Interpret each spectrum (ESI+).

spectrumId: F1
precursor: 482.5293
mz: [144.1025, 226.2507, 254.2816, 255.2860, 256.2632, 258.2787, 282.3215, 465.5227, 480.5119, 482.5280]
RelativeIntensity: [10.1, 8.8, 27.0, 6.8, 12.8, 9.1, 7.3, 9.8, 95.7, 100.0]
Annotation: Formula candidates: C32H68NO+ (31% of fragment height). Top candidate: [M+H]+ of C32H67NO. Assuming C32H68NO+: main product ions: 258.2787 C16H36NO+, 256.2632 C16H34NO+. Retention time: 8.7 min.

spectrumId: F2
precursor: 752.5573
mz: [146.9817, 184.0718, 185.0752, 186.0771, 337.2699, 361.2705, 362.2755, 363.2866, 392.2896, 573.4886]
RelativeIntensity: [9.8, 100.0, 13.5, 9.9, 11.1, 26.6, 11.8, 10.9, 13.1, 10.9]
assignment: [null, null, null, null, null, null, null, "C23H39O3+", "C20H43NO4P+", "C37H65O4+"]
Annotation: Likely formula C43H78NO7P ([M+H]+, ion C43H79NO7P+). Retention time: 7.6 min.

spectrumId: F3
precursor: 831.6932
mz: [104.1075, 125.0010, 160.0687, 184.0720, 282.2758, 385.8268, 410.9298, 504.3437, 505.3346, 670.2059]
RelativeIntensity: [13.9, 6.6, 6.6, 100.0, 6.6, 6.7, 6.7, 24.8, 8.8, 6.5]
assignment: ["C5H14NO+", null, null, null, null, null, null, "C26H51NO6P+", null, null]
Annotation: Likely formula C47H92NO7P ([M+NH4]+, ion C47H96N2O7P+). Retention time: 6.5 min.

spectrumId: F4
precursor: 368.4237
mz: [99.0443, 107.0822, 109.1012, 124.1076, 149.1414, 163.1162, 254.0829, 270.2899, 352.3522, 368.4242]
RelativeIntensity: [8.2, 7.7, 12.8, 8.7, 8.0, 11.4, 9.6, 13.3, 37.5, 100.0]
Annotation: Ion formula probably C25H54N+. A better scan would help confirm this. Retention time: 9.0 min.

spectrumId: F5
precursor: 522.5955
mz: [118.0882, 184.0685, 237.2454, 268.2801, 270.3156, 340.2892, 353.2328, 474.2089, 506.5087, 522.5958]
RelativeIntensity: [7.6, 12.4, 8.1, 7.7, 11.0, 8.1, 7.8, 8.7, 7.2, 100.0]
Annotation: Ion formula probably C36H76N+. A better scan would help confirm this. Retention time: 8.2 min.

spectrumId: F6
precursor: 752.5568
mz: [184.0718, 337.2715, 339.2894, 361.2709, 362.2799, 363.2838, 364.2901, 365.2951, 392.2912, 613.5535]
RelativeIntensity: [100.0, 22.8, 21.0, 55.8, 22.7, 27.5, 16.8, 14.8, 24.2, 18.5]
assignment: [null, "C21H37O3+", "C21H39O3+", "C23H37O3+", "C19H41NO3P+", null, null, null, "C20H43NO4P+", "C41H73O3+"]
Annotation: Ion formula probably C43H79NO7P+. Retention time: 7.1 min.

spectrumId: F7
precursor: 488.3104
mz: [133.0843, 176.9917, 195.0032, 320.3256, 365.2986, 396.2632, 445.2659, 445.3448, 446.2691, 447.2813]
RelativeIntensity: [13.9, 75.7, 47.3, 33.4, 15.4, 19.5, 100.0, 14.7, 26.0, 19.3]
assignment: [null, "C3H7NaO5P+", "C3H9NaO6P+", null, null, null, "C21H43NaO6P+ (loss of C2H5N)", null, null, "C21H45NaO6P+ (loss of C2H3N)"]
Annotation: Probably LPE O-18:1, C23H48NO6P, as [M+Na]+. Retention time: 7.0 min.

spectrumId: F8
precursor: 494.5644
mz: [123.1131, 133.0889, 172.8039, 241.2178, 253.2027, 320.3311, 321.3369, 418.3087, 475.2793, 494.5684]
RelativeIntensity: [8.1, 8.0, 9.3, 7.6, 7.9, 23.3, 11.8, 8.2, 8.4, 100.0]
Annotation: Ion formula probably C34H72N+. A better scan would help confirm this. Retention time: 7.2 min.

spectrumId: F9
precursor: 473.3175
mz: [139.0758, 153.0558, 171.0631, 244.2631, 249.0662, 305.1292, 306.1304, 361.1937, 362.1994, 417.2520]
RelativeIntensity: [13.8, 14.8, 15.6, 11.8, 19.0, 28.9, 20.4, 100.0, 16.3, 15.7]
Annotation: Ion formula probably C31H41N2O2+. This ion alone may not settle the call. Retention time: 8.7 min.

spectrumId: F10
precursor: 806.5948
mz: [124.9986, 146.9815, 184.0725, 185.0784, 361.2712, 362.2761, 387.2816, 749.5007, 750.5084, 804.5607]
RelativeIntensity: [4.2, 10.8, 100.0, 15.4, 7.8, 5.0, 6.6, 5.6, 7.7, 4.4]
assignment: [null, null, null, null, "C23H37O3+", null, null, null, null, null]
Annotation: A weak lead: PC 35:1;O2, C43H84NO10P, [M+H]+. A better scan would help confirm this. Retention time: 8.2 min.

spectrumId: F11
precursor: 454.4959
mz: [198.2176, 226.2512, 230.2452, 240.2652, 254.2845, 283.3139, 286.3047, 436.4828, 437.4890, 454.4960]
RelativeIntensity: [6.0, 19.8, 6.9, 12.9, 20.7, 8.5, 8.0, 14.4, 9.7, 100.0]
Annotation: Ion formula probably C30H64NO+. A better scan would help confirm this. Retention time: 9.3 min.

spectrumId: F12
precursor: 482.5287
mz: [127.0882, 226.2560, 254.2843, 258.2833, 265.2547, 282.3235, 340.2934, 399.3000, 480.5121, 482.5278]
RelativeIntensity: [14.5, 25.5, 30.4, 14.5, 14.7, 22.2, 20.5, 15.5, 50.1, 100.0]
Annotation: No confident match or formula. Retention time: 7.9 min.

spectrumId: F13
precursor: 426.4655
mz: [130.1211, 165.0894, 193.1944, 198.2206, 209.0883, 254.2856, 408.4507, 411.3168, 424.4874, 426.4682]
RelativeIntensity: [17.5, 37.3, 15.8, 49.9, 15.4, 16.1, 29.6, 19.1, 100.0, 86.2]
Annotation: No confident match or formula. Retention time: 9.8 min.

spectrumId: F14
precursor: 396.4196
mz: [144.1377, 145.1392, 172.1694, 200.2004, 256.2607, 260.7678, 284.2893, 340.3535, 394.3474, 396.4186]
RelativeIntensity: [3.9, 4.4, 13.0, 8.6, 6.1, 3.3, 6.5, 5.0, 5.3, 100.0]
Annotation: Ion formula probably C26H54NO+. Retention time: 10.2 min.

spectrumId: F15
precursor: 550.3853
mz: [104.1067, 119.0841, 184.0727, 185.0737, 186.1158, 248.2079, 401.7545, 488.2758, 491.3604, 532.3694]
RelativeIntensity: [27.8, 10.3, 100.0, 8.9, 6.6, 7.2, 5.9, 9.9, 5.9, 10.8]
assignment: ["C5H14NO+", null, null, null, null, null, null, null, null, null]
Annotation: Probably LPC 20:1, C28H56NO7P, as [M+H]+. Retention time: 6.8 min.

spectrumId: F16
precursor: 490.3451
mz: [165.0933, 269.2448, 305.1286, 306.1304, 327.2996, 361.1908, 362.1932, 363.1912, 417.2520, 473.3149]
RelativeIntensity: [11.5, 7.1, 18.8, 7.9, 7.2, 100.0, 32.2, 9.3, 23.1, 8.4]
assignment: [null, null, "C19H17N2O2+", null, null, "C23H25N2O2+", null, null, "C27H33N2O2+ (loss of C4H11N)", "C31H41N2O2+ (loss of NH3)"]
Annotation: Ion formula probably C31H44N3O2+. A better scan would help confirm this. Retention time: 8.9 min.

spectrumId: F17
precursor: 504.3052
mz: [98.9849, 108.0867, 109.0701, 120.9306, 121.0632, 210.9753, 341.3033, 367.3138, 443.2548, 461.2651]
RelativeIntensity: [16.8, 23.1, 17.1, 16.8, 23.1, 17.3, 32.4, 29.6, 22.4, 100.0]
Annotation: A weak lead: LPE 18:0, C23H48NO7P, [M+Na]+. Retention time: 6.8 min.

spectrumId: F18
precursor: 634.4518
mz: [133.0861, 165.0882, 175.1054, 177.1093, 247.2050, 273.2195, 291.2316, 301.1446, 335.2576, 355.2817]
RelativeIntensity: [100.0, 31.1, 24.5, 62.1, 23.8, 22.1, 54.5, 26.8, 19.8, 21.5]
assignment: ["C6H13O3+", null, null, null, "C17H27O+", "C19H29O+", "C19H31O2+", "C18H21O4+", "C21H35O3+", "C21H39O4+"]
Annotation: Tentatively Nonoxynol-9, CCCCCCCCCc1ccc(OCCOCCOCCOCCOCCOCCOCCOCCOCCO)cc1 (C33H60O10, [M+NH4]+). Retention time: 6.7 min.
Structure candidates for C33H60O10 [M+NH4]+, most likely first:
Nonoxynol-9, CCCCCCCCCc1ccc(OCCOCCOCCOCCOCCOCCOCCOCCOCCO)cc1 62%
CCCCCCCCCc1ccccc1OCCOCCOCCOCCOCCOCCOCCOCCOCCO 5%
CCCCCCCCCOCCOCCOCCOCCOCCOCCOCCOCCOCCOc1ccccc1 4%
none of these 29%

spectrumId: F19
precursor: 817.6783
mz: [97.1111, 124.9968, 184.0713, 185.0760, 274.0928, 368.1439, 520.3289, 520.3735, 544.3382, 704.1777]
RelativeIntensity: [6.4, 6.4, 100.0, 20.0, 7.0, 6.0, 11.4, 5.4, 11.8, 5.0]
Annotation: Ion formula probably C46H94N2O7P+. A better scan would help confirm this. Retention time: 6.1 min.

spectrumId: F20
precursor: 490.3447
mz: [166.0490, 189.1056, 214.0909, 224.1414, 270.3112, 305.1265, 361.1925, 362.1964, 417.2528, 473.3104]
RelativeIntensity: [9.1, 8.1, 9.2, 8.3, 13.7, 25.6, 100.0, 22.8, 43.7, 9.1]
assignment: [null, null, null, null, null, "C19H17N2O2+", "C23H25N2O2+", null, "C27H33N2O2+ (loss of C4H11N)", null]
Annotation: Ion formula probably C31H44N3O2+. A better scan would help confirm this. Retention time: 8.7 min.

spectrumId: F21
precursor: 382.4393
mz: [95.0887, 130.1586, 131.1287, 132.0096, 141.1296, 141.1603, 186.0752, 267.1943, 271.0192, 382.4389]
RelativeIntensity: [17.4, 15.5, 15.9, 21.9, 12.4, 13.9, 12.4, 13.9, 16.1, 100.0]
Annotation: Ion formula probably C26H56N+. A better scan would help confirm this. Some main peaks are unassigned, so the spectrum may be mixed. Retention time: 8.7 min.

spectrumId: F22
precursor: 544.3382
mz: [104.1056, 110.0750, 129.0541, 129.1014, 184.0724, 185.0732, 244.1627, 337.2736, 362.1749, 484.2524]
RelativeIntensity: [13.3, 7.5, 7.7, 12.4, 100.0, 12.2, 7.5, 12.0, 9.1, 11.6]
assignment: [null, null, "C6H9O3+", null, null, null, null, "C21H37O3+", null, null]
Annotation: Ion formula probably C28H51NO7P+. Likely class: Glycerophospholipids. Retention time: 5.8 min.

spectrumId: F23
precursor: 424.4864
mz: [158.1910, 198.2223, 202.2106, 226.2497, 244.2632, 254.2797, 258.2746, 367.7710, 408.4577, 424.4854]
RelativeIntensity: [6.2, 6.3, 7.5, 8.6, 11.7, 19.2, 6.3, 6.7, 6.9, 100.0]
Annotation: Ion formula probably C29H62N+. A better scan would help confirm this. Retention time: 9.9 min.

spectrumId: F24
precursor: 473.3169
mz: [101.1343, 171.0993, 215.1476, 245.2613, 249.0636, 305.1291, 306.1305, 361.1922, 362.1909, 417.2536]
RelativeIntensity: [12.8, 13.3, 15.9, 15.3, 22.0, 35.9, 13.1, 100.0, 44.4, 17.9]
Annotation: Ion formula C29H46O3P+; adduct and structure open. A better scan would help confirm this. Some main peaks are unassigned, so the spectrum may be mixed. Retention time: 8.7 min.

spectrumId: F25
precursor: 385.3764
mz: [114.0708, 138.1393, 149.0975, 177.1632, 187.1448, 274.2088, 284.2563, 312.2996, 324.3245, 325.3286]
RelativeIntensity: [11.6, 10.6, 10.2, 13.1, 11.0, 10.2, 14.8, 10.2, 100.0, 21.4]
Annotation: Formula candidates: C23H49N2O2+ (41% of fragment height). Retention time: 7.1 min.

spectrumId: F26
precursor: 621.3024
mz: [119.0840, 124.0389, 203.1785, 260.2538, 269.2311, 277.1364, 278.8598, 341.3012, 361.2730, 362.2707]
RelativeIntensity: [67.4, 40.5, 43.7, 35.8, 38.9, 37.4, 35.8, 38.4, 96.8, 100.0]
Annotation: Ion formula probably C29H50O12P+. This ion alone may not settle the call. Some main peaks are unassigned, so the spectrum may be mixed. Retention time: 5.7 min.

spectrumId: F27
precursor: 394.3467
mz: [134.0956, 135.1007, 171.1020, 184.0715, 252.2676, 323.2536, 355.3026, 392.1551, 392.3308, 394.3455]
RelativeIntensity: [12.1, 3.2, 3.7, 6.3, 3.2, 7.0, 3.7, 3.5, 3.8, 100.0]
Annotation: Small ions: 171.1020 C9H15O3+, 134.0956 C9H12N+. Retention time: 9.7 min.

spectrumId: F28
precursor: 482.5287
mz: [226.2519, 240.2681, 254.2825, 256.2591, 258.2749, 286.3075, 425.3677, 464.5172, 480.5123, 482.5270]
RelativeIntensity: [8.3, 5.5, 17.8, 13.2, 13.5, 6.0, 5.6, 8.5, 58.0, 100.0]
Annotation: Ion formula C32H68NO+; adduct and structure open. A better scan would help confirm this. Retention time: 8.7 min.

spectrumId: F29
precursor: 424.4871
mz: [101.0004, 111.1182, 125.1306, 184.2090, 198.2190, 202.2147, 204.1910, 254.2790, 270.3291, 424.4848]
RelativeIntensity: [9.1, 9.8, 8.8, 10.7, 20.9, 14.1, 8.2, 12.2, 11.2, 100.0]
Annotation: Ion formula probably C29H62N+. A better scan would help confirm this. Retention time: 9.9 min.

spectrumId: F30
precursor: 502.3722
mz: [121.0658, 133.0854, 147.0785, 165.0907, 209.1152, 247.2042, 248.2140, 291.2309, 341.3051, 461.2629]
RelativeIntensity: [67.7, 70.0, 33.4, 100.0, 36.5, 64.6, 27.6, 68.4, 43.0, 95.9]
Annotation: Ion formula probably C27H52NO7+. Retention time: 6.8 min.

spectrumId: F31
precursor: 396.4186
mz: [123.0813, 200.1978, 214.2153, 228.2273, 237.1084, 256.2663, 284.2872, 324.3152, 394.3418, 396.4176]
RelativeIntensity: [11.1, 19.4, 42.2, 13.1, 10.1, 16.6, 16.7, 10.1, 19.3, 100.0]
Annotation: Ion formula probably C26H54NO+. A better scan would help confirm this. Retention time: 10.1 min.

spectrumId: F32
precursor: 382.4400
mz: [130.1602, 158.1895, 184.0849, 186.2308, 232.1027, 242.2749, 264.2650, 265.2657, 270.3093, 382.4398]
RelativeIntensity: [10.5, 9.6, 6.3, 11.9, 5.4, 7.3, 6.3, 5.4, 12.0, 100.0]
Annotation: Ion formula probably C26H56N+. Retention time: 9.0 min.

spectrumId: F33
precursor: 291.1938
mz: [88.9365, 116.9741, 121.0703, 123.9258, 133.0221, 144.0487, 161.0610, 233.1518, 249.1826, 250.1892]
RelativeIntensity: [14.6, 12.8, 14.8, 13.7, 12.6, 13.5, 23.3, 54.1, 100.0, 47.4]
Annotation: Ion formula C18H27O3+; adduct and structure open. A better scan would help confirm this. Some main peaks are unassigned, so the spectrum may be mixed. Retention time: 6.0 min.

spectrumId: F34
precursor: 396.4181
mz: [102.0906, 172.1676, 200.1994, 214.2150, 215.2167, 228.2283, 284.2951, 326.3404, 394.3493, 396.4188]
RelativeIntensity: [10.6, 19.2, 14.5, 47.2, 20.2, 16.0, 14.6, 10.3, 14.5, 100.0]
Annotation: Ion formula probably C26H54NO+. Retention time: 10.1 min.

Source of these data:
Organism listed for the study: Pseudomonas aeruginosa group
Mass spectrometer: maXis
Sample: material: sputum (uncultured); health: cystic fibrosis
Study: WinCF pH Experiments
